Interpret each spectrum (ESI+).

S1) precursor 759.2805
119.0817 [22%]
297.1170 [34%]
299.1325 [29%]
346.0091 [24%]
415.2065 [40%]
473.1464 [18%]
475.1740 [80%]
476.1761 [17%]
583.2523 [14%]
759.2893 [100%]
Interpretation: Losses from the precursor: C6H8O6 to 583.2523. Candidate ion formulas, none certain: C42H44N2NaO10+ (score 0.09, explains 93%). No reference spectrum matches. RT 8.9 min.

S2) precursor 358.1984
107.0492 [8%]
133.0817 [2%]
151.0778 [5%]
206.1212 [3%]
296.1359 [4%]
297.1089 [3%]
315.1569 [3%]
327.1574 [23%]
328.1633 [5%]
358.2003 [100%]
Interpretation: Tentative composition C21H28NO4+. Confidence 0.87. RT 6.2 min.
Peaks:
  107.0492: C7H7O+
  315.1569: C19H23O4+ (loss of C2H5N)
  327.1574: C20H23O4+ (loss of CH5N)
  358.2003: C21H28NO4+ precursor

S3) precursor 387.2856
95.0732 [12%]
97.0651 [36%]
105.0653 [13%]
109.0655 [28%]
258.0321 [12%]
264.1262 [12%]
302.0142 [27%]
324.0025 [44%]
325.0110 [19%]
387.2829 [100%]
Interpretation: Small ions: 109.0655 C7H9O+, 97.0651 C6H9O+. No confident formula. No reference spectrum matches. RT 9.1 min.

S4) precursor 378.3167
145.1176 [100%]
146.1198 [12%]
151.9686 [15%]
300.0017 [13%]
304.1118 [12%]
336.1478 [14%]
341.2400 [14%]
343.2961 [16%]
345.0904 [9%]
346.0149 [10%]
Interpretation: Tentative composition C20H44NO5+. A better scan would help confirm this. Much of the strong signal is not assigned to this ion. RT 9.6 min.

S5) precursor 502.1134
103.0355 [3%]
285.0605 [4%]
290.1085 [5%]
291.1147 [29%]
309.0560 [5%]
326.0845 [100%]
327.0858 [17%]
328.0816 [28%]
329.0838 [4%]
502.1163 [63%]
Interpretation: [M+H]+ of C24H21ClFN3O6; best candidate, uncertain: Cc1n2c(c[n+]1C1OC(C(=O)[O-])C(O)C(O)C1O)CN=C(c1ccccc1F)c1cc(Cl)ccc1-2. Class: Benzodiazepines. Confidence 0.68. RT 6.5 min.
Chance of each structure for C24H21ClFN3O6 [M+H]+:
  Cc1n2c(c[n+]1C1OC(C(=O)[O-])C(O)C(O)C1O)CN=C(c1ccccc1F)c1cc(Cl)ccc1-2 0.68
  other 0.32
Peaks:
  326.0845: C18H14ClFN3+
  502.1163: C24H22ClFN3O6+ precursor

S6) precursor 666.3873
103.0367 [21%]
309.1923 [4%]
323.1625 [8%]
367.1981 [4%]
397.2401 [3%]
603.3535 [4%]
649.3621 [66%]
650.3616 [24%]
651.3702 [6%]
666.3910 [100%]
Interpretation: Tentative composition C28H60NO16+. Confidence 0.53. RT 6.2 min.
Peaks:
  323.1625: C21H23O3+
  397.2401: C18H37O9+
  603.3535: C27H55O14+ (loss of CH5NO2)
  649.3621: C28H57O16+ (loss of NH3)
  666.3910: C28H60NO16+ precursor

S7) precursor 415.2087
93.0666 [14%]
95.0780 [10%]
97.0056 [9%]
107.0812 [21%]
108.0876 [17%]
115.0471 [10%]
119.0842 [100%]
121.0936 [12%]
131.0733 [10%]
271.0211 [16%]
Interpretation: Tentative composition C24H31O6+. A better scan would help confirm this. Confidence 0.82. RT 8.8 min.
Peaks:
  119.0842: C9H11+

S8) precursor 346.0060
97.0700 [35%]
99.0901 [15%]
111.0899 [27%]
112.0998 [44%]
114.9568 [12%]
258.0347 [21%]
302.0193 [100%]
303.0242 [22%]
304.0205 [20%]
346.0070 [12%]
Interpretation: Losses from the precursor: CO2 to 302.0193. Small ions: 99.0901 C5H11N2+. No confident formula. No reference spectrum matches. RT 8.7 min.

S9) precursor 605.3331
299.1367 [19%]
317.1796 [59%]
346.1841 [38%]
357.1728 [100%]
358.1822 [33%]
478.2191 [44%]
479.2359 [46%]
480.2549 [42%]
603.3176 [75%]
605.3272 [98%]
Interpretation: Tentative composition C34H45N4O6+. A better scan would help confirm this. Confidence 0.72. RT 8.8 min.
Peaks:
  299.1367: C17H19N2O3+
  317.1796: C13H25N4O5+
  346.1841: C14H26N4O6+•
  357.1728: C15H25N4O6+
  358.1822: C15H26N4O6+•
  478.2191: C28H32NO6+
  479.2359: C27H33N3O5+•
  605.3272: C34H45N4O6+ precursor

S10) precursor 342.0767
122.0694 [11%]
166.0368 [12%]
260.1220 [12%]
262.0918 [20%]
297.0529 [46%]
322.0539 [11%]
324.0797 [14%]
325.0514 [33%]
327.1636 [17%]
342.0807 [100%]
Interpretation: Tentative composition C18H14ClFN3O+. A better scan would help confirm this. RT 6.5 min.

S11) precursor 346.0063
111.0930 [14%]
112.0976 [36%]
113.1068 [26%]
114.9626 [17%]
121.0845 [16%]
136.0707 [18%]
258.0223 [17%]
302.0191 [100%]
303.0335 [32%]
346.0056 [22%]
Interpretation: Losses from the precursor: CO2 to 302.0191. Small ions: 121.0845 C5H13O3+, 113.1068 C6H13N2+. No confident formula. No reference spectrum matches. RT 6.4 min.

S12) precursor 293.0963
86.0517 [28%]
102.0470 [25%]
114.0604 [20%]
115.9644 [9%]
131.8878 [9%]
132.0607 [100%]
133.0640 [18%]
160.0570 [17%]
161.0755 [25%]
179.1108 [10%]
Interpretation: Composition C10H17N2O8+; not identified further. Much of the strong signal is not assigned to this ion. RT 6.6 min.

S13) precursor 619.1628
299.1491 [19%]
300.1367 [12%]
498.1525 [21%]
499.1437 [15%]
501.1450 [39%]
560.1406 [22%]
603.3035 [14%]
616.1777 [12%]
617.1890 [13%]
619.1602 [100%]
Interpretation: Tentative composition C27H32NaO15+. A better scan would help confirm this. RT 8.8 min.

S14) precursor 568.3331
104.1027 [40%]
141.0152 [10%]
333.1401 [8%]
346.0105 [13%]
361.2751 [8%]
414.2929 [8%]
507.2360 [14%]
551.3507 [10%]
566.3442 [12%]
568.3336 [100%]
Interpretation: Tentative composition C30H51NO7P+. A better scan would help confirm this. RT 9.5 min.

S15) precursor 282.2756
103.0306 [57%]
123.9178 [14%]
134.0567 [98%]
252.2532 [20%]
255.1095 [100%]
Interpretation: Tentative composition C18H36NO+. Much of the strong signal is not assigned to this ion. RT 9.0 min.

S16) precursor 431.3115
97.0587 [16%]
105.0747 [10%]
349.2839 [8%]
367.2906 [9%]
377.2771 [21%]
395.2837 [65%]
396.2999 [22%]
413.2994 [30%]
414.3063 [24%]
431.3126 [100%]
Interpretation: Composition C27H43O4+; not identified further. A better scan would help confirm this. RT 9.6 min.

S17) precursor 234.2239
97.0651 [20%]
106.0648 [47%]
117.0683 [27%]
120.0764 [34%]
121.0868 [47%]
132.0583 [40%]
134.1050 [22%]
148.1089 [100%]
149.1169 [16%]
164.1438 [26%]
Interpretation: Small ions: 164.1438 C11H18N+. No confident formula. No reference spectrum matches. RT 7.4 min.

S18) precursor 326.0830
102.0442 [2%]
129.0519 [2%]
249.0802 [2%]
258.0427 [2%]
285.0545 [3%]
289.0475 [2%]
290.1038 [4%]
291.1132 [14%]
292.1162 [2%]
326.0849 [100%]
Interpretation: [M+H]+ of C18H13ClFN3; best candidate, uncertain: Midazolam, Cc1ncc2n1-c1ccc(Cl)cc1C(c1ccccc1F)=NC2. Class: Benzodiazepines. Confidence 0.62. RT 6.9 min.
Chance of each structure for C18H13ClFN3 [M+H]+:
  Midazolam, Cc1ncc2n1-c1ccc(Cl)cc1C(c1ccccc1F)=NC2 0.62
  Cc1cc2n(n1)-c1ccc(Cl)cc1C(c1ccccc1F)=NC2 (in silico) 0.04
  other 0.34
Peaks:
  249.0802: C16H10FN2+ (loss of C2H4ClN)
  291.1132: C18H14FN3+•
  326.0849: C18H14ClFN3+ precursor

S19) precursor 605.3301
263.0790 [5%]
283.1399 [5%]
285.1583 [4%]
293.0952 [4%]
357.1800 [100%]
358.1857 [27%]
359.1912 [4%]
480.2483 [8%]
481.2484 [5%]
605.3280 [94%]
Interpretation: Ion C34H45N4O6+, likely [M+H]+ of C34H44N4O6; structure open. Class: Tetrapyrroles and derivatives. Confidence 0.73. RT 7.2 min.
Chance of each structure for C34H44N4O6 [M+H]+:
  C=CC1=C(C)C(Cc2[nH]c(CC3N=C(CC4NC(=O)C(C)C4=CC)C(C)=C3CCC(=O)O)c(CCC(=O)OC)c2C)NC1=O 0.14
  other 0.86
Peaks:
  263.0790: C16H11N2O2+
  283.1399: C12H19N4O4+
  293.0952: C22H13O+
  357.1800: C20H25N2O4+
  481.2484: C31H33N2O3+

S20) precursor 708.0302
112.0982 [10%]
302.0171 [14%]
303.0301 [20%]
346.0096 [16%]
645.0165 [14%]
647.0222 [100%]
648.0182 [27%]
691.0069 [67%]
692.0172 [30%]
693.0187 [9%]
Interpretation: Losses from the precursor: NH3 to 691.0069. No confident formula. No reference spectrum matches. RT 9.5 min.

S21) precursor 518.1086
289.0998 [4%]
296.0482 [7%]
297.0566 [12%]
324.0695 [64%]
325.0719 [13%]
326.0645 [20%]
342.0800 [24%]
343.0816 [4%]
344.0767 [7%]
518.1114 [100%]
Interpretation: [M+H]+ of C24H21ClFN3O7; a weak lead is 1-hydroxymidazolam beta-glucuronide, O=C(O)C1OC(OCc2ncc3n2-c2ccc(Cl)cc2C(c2ccccc2F)=NC3)C(O)C(O)C1O or something close to it. Class: Benzodiazepines. Confidence 0.65. RT 6.4 min.
Chance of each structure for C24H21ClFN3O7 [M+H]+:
  1-hydroxymidazolam beta-glucuronide, O=C(O)C1OC(OCc2ncc3n2-c2ccc(Cl)cc2C(c2ccccc2F)=NC3)C(O)C(O)C1O 0.65
  4-hydroxymidazolam beta-glucuronide, Cc1ncc2n1-c1ccc(Cl)cc1C(c1ccccc1F)=NC2OC1OC(C(=O)O)C(O)C(O)C1O 0.05
  other 0.30
Peaks:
  324.0695: C18H12ClFN3+
  342.0800: C18H14ClFN3O+
  518.1114: C24H22ClFN3O7+ precursor

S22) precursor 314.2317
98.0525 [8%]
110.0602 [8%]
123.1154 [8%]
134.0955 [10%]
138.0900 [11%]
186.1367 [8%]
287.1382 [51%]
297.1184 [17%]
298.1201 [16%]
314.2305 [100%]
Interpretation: Small ions: 110.0602 C6H8NO+. No confident formula. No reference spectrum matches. RT 7.4 min.

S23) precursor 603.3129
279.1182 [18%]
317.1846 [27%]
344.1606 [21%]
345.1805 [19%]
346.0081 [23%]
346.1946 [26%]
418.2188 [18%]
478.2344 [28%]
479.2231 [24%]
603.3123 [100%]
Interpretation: Tentative composition C34H43N4O6+. Confidence 0.68. RT 9.0 min.
Chance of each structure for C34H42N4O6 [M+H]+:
  trapoxin A, O=C1NC(Cc2ccccc2)C(=O)N2CCCCC2C(=O)NC(CCCCCC(=O)C2CO2)C(=O)NC1Cc1ccccc1 0.47
  other 0.53
Peaks:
  279.1182: C13H17N3O4+•
  317.1846: C18H25N2O3+
  346.1946: C15H28N3O6+
  418.2188: C23H32NO6+
  603.3123: C34H43N4O6+ precursor

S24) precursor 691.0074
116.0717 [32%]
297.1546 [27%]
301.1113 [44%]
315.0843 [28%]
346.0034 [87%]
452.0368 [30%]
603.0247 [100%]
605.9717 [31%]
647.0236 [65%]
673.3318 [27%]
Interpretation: No confident formula. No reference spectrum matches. RT 8.0 min.

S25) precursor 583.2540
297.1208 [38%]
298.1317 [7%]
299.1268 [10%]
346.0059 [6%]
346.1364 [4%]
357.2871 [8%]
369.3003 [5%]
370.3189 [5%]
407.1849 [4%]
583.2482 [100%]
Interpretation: Tentative composition C33H35N4O6+. A better scan would help confirm this. Confidence 0.81. RT 8.3 min.
Peaks:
  297.1208: C17H17N2O3+
  298.1317: C20H16N3+
  346.1364: C17H20N3O5+
  583.2482: C33H35N4O6+ precursor

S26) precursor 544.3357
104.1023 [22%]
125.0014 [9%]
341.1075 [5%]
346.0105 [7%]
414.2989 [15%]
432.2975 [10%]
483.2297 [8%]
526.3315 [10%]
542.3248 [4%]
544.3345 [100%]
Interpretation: Tentative composition C28H51NO7P+. RT 9.4 min.

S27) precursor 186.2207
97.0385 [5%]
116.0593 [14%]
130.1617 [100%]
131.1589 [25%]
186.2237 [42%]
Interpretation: Composition C12H28N+; not identified further. Much of the strong signal is not assigned to this ion. RT 7.2 min.

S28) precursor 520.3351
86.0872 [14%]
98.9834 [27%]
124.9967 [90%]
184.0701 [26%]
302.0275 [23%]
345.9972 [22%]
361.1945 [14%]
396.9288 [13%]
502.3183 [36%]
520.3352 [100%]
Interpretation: Tentative composition C26H51NO7P+. RT 9.4 min.

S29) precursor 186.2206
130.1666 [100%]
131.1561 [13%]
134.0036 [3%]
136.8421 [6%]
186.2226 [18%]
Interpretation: Composition C12H28N+; not identified further. Much of the strong signal is not assigned to this ion. RT 7.9 min.

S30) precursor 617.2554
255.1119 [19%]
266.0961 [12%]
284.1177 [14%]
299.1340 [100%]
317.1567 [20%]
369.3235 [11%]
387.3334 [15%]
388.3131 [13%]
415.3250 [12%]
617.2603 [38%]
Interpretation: Tentative composition C33H37N4O8+. Class: Tetrapyrroles and derivatives. Confidence 0.83. RT 8.1 min.
Peaks:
  255.1119: C15H15N2O2+
  284.1177: C19H14N3+
  299.1340: C12H19N4O5+
  317.1567: C15H25O7+
  617.2603: C33H37N4O8+ precursor

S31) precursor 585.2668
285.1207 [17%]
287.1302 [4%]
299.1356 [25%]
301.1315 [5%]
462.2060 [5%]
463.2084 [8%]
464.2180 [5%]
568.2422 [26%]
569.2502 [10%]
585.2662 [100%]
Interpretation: Ion C33H37N4O6+, likely [M+H]+ of C33H36N4O6; structure open. Class: Tetrapyrroles and derivatives. Confidence 0.82. RT 7.6 min.
Chance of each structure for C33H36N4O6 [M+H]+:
  C=CC1=C(C)C(=O)NC1=Cc1[nH]c(Cc2[nH]c(C=C3NC(=O)C(C)=C3C=C)c(C)c2CCC(=O)O)c(CCC(=O)O)c1C 0.11
  C=Cc1c(O)[nH]c(=Cc2[nH]c(Cc3[nH]c(C=c4[nH]c(O)c(C=C)c4=C)c(C)c3CCC(=O)O)c(CCC(=O)O)c2C)c1=C 0.07
  C=C=c1c(C)c(O)[nH]c1=Cc1[nH]c(Cc2[nH]c(C=c3[nH]c(O)c(C)c3=C=C)c(C)c2CCC(=O)O)c(CCC(=O)O)c1C 0.05
  C=Cc1c(Cc2[nH]c(C=C3NC(=O)C(C)=C3CCC(=O)O)c(C)c2C=C)[nH]c(C=C2NC(=O)C(C)=C2CCC(=O)O)c1C 0.05
  other 0.72
Peaks:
  285.1207: C16H17N2O3+
  287.1302: C20H17NO+•
  301.1315: C20H17N2O+
  462.2060: C31H28NO3+
  568.2422: C33H34N3O6+ (loss of NH3)
  569.2502: C33H35N3O6+•
  585.2662: C33H37N4O6+ precursor

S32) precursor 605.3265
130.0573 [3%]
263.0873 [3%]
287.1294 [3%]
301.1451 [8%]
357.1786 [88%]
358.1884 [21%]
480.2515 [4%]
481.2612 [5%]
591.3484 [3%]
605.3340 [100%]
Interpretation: Ion C34H45N4O6+, likely [M+H]+ of C34H44N4O6; structure open. Class: Tetrapyrroles and derivatives. A better scan would help confirm this. Confidence 0.71. RT 7.3 min.
Chance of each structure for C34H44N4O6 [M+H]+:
  C=CC1=C(C)C(Cc2[nH]c(CC3N=C(CC4NC(=O)C(C)C4=CC)C(C)=C3CCC(=O)O)c(CCC(=O)OC)c2C)NC1=O 0.10
  other 0.90
Peaks:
  357.1786: C20H25N2O4+
  358.1884: C23H24N3O+
  480.2515: C32H34NO3+
  605.3340: C34H45N4O6+ precursor

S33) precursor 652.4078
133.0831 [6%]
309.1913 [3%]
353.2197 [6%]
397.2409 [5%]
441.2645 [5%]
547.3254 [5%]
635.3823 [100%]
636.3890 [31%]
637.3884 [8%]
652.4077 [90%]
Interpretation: Tentative composition C28H62NO15+. This ion alone may not settle the call. Confidence 0.67. RT 6.2 min.
Peaks:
  547.3254: C24H51O13+
  635.3823: C28H59O15+ (loss of NH3)
  652.4077: C28H62NO15+ precursor

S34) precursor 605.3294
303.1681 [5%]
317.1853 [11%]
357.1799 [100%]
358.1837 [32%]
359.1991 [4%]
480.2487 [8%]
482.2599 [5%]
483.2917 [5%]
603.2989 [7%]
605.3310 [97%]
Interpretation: Ion C34H45N4O6+, likely [M+H]+ of C34H44N4O6; structure open. Class: Tetrapyrroles and derivatives. A better scan would help confirm this. Confidence 0.72. RT 8.6 min.
Chance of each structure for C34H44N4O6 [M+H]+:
  C=CC1=C(C)C(Cc2[nH]c(CC3N=C(CC4NC(=O)C(C)C4=CC)C(C)=C3CCC(=O)O)c(CCC(=O)OC)c2C)NC1=O 0.10
  other 0.90
Peaks:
  303.1681: C17H23N2O3+
  317.1853: C18H25N2O3+
  357.1799: C20H25N2O4+
  482.2599: C27H36N3O5+
  483.2917: C27H39N4O4+
  605.3310: C34H45N4O6+ precursor

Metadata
Organism or sample type: Homo sapiens
MS platform: micrOTOF-Q II
Study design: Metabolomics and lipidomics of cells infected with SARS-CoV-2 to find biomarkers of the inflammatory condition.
This injection: method: HPLC-MS, micrOTOF-Q II
Dataset: Study on the metabolomics and lipidomics approach of cells infected by SARS-CoV-2 virus (Brazil)
